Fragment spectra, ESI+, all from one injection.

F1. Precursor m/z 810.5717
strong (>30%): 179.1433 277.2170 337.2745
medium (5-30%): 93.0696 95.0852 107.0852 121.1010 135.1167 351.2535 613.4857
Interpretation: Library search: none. Formula: undetermined. Low-mass fragments fit 135.1167 C10H15+, 121.1010 C9H13+, 107.0852 C8H11+, 95.0852 C7H11+, 93.0696 C7H9+. Observed at 16.8 min.

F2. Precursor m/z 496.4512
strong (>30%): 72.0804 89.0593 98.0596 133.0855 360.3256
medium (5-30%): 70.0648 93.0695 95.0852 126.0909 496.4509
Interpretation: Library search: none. Formula: undetermined. Low-mass fragments fit 133.0855 C6H13O3+, 126.0909 C7H12NO+, 95.0852 C7H11+, 93.0695 C7H9+, 89.0593 C4H9O2+, 72.0804 C4H10N+, 70.0648 C4H8N+. Commonly read as 133.0855 (polyethylene glycol unit), 89.0593 (polyethylene glycol unit), though other structures fit. Observed at 17.4 min.

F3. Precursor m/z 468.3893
strong (>30%): 89.0595 133.0859 332.2945
medium (5-30%): 70.0650 72.0807 98.0599 177.1124
weak (<5%): 81.0697 [C6H9+] 95.0854 [C7H11+] 123.1168 [C9H15+]
Interpretation: Likely formula C24H50O7 ([M+NH4]+, ion C24H54NO7+). A better scan would help confirm this. Confidence 0.72. Observed at 16.6 min.
Structure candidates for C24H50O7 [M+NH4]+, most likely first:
- 37% Hexaethylene glycol monododecyl ether, CCCCCCCCCCCCOCCOCCOCCOCCOCCOCCO
- 63% something else

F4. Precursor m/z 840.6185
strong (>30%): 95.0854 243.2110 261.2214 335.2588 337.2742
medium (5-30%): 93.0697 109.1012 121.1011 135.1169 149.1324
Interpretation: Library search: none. Formula: undetermined. Low-mass fragments fit 149.1324 C11H17+, 135.1169 C10H15+, 121.1011 C9H13+, 109.1012 C8H13+, 95.0854 C7H11+, 93.0697 C7H9+. Observed at 16.7 min.

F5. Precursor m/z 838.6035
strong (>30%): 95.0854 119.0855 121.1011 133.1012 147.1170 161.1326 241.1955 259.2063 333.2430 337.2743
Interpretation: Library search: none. Formula: undetermined. Low-mass fragments fit 161.1326 C12H17+, 147.1170 C11H15+, 133.1012 C10H13+, 121.1011 C9H13+, 119.0855 C9H11+, 95.0854 C7H11+. Observed at 16.4 min.

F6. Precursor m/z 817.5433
strong (>30%): 521.3077 [C27H46NaO8+] 537.3022 [C27H46NaO9+] 817.5421 [C45H78NaO11+ precursor]
medium (5-30%): 243.0831 [C9H16NaO6+] 319.2239 [C18H32NaO3+] 337.2731 [C21H37O3+]
weak (<5%): 95.0846 261.2198 521.3989 655.4863
Interpretation: Ion formula probably C45H78NaO11+. Confidence 0.65. Observed at 16.7 min.

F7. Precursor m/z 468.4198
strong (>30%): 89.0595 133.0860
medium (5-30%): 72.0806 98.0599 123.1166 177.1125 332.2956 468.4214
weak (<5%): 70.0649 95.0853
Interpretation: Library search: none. Formula: undetermined. Low-mass fragments fit 133.0860 C6H13O3+, 123.1166 C9H15+, 98.0599 C5H8NO+, 89.0595 C4H9O2+, 72.0806 C4H10N+. Commonly read as 133.0860 (polyethylene glycol unit), 89.0595 (polyethylene glycol unit), though other structures fit. Observed at 17.0 min.

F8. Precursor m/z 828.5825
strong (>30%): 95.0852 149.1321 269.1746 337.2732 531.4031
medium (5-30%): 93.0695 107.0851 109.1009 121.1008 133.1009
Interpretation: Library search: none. Formula: undetermined. Low-mass fragments fit 149.1321 C11H17+, 133.1009 C10H13+, 121.1008 C9H13+, 109.1009 C8H13+, 107.0851 C8H11+, 95.0852 C7H11+, 93.0695 C7H9+. Observed at 16.1 min.

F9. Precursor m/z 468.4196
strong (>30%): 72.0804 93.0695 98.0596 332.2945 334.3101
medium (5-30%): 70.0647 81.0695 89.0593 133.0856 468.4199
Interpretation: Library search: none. Formula: undetermined. Low-mass fragments fit 133.0856 C6H13O3+, 93.0695 C7H9+, 89.0593 C4H9O2+, 81.0695 C6H9+, 72.0804 C4H10N+, 70.0647 C4H8N+. Commonly read as 89.0593 (polyethylene glycol unit), though other structures fit. Observed at 15.9 min.

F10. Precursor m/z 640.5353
strong (>30%): 89.0595 133.0859 311.3149
medium (5-30%): 83.0854 [C6H11+] 85.1011 [C6H13+] 87.0439 [C4H7O2+] 282.2780 [C18H36NO+] 310.3128 312.3176 328.3410
Interpretation: [M+NH4]+ of C34H70O9; a weak lead is CCCCCCCCCCCCCCCCCCOCCOCCOCCOCCOCCOCCOCCOCCO or something close to it. Class: Organooxygen compounds. Confidence 0.60. Observed at 17.3 min.
Structure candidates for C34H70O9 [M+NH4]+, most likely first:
- 60% CCCCCCCCCCCCCCCCCCOCCOCCOCCOCCOCCOCCOCCOCCO
- 40% something else

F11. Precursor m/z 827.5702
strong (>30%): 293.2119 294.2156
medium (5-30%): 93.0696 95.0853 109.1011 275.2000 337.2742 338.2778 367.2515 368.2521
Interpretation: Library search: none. Formula: undetermined. Low-mass fragments fit 109.1011 C8H13+, 95.0853 C7H11+, 93.0696 C7H9+. Observed at 16.3 min.

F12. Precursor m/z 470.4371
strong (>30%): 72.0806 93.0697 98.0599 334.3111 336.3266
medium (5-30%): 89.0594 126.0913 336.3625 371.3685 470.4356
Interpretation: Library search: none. Candidate ion formulas, none certain: C32H56NO+ 0.76. If right, neutral C32H55NO, [M+H]+. Assuming C32H56NO+: assigned ions: 336.3625 C23H46N+, 336.3266 C22H42NO+, 334.3111 C22H40NO+, 126.0913 C7H12NO+, 98.0599 C5H8NO+, 93.0697 C7H9+, 72.0806 C4H10N+. Observed at 18.1 min.

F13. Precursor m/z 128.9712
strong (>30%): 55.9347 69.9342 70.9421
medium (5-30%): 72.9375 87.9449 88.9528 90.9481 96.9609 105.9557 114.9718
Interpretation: Likely inorganic or metal-containing ion. Confidence 0.80. Observed at 19.1 min.

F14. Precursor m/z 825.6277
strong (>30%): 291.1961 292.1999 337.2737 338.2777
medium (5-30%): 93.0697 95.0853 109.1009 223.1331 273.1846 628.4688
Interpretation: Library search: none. Formula: undetermined. Low-mass fragments fit 109.1009 C8H13+, 95.0853 C7H11+, 93.0697 C7H9+. Observed at 15.9 min.

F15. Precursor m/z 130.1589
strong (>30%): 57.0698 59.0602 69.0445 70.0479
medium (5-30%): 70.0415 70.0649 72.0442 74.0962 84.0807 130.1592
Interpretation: The ion is C8H20N+. Observed at 18.4 min.

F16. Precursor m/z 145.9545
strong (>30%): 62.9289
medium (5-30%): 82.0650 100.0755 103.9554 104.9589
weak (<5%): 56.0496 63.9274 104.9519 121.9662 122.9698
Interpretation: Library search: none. Formula: undetermined. Observed at 17.1 min.

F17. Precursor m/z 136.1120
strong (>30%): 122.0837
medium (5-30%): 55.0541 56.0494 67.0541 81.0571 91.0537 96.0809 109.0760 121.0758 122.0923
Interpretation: Ion formula probably C9H14N+. Some main peaks are unassigned, so the spectrum may be mixed. Observed at 17.8 min.

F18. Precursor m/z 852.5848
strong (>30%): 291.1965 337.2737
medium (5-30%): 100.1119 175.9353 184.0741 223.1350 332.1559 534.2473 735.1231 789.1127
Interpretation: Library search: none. Formula: undetermined. Low-mass fragments fit 100.1119 C6H14N+. Observed at 15.9 min.

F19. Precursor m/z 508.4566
strong (>30%): 89.0601 133.0870
medium (5-30%): 69.0702 [C5H9+] 71.0857 [C5H11+] 74.0971 85.1011 [C6H13+] 126.0917 140.1084 143.9309 185.0116
Interpretation: Likely formula C28H58O6 ([M+NH4]+, ion C28H62NO6+). Class: Organooxygen compounds. Confidence 0.89. Observed at 17.4 min.
Structure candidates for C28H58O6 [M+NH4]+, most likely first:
- 49% 2-[2-[2-[2-(2-octadecoxyethoxy)ethoxy]ethoxy]ethoxy]ethanol, CCCCCCCCCCCCCCCCCCOCCOCCOCCOCCOCCO
- 51% something else

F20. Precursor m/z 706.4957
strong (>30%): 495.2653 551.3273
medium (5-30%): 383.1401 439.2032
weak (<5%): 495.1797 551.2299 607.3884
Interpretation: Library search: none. Candidate ion formulas, none certain: C44H69NO4P+ 0.09. Observed at 18.3 min.

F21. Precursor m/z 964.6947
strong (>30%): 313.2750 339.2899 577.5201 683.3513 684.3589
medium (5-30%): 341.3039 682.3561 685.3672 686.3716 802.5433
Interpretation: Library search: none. Formula: undetermined. Observed at 17.8 min.

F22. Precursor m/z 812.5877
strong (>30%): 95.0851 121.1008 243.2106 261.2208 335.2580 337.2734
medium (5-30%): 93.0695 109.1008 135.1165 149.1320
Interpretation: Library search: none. Formula: undetermined. Low-mass fragments fit 149.1320 C11H17+, 135.1165 C10H15+, 121.1008 C9H13+, 109.1008 C8H13+, 95.0851 C7H11+, 93.0695 C7H9+. Observed at 16.7 min.

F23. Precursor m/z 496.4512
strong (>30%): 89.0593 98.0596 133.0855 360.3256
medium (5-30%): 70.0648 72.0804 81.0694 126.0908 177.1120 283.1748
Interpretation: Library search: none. Formula: undetermined. Low-mass fragments fit 89.0593 C4H9O2+, 81.0694 C6H9+, 72.0804 C4H10N+, 70.0648 C4H8N+. Commonly read as 89.0593 (polyethylene glycol unit), though other structures fit. Observed at 17.0 min.

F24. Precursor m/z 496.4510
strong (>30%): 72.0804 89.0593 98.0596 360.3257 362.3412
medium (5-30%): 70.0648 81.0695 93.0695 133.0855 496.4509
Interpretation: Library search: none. Formula: undetermined. Low-mass fragments fit 133.0855 C6H13O3+, 93.0695 C7H9+, 89.0593 C4H9O2+, 81.0695 C6H9+, 72.0804 C4H10N+, 70.0648 C4H8N+. Commonly read as 133.0855 (polyethylene glycol unit), 89.0593 (polyethylene glycol unit), though other structures fit. Observed at 18.1 min.

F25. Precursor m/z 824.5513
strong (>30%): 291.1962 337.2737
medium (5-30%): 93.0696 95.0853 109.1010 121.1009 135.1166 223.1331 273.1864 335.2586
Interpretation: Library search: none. Formula: undetermined. Low-mass fragments fit 135.1166 C10H15+, 121.1009 C9H13+, 109.1010 C8H13+, 95.0853 C7H11+, 93.0696 C7H9+. Observed at 15.9 min.

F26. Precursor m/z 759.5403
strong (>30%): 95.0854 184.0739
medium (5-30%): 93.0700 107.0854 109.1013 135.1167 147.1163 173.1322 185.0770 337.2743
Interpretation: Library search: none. Formula: undetermined. Low-mass fragments fit 173.1322 C13H17+, 147.1163 C11H15+, 135.1167 C10H15+, 109.1013 C8H13+, 107.0854 C8H11+, 95.0854 C7H11+, 93.0700 C7H9+. Observed at 16.7 min.

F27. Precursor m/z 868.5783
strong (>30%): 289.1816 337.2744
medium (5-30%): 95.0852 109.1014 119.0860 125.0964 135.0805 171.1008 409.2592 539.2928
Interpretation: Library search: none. Formula: undetermined. Low-mass fragments fit 135.0805 C9H11O+, 125.0964 C8H13O+, 119.0860 C9H11+, 109.1014 C8H13+, 95.0852 C7H11+. Observed at 16.2 min.

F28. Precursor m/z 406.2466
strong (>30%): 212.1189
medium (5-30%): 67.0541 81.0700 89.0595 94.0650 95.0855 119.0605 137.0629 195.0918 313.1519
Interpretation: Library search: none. Formula: undetermined. Low-mass fragments fit 119.0605 C7H7N2+, 95.0855 C7H11+, 94.0650 C6H8N+, 89.0595 C4H9O2+, 81.0700 C6H9+, 67.0541 C5H7+. Observed at 17.6 min.

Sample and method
Species: Piper
Instrument: Orbitrap ID-X
Preparation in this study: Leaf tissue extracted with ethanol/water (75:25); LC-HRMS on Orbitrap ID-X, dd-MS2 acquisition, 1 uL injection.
This injection: method: LC-HRMS Orbitrap ID-X, dd-MS2, 1 uL injection; extract: ethanol/water 75:25; material: leaf
Project: Piper Plants LC-HRMS Screening
Keywords: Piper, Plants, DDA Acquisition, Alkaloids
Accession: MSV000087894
